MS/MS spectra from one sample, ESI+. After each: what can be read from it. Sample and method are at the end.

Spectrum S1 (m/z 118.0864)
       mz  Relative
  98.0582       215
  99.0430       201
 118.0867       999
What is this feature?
Tentative composition C5H12NO2+. Possibly formed in the source. It comes off at 112 s.

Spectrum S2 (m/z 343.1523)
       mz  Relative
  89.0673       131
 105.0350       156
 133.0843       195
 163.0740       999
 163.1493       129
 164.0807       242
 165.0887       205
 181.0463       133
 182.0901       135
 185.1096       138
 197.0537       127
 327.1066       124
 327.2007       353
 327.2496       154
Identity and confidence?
The ion is C20H23O5+. A better scan would help confirm this. Much of the strong signal is not assigned to this ion. It comes off at 121 s.

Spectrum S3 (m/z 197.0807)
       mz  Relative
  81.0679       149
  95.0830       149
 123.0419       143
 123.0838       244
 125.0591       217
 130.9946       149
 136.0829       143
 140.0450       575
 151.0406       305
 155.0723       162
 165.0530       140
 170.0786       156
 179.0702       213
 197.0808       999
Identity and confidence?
The ion is C10H13O4+. A better scan would help confirm this. It comes off at 129 s.

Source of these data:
Organism: Homo sapiens
MS platform: maXis
Preparation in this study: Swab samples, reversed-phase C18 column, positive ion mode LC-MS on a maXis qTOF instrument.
Study design: Skin and body-site metabolomes of human volunteers (surfers) sampled at several body sites. Each volunteer was swabbed at up to nine body sites, allowing comparison of metabolite profiles between body sites.
This injection: material: swab, eye; method: C18 column, positive mode, maXis
Study: Surferbiome Morocco
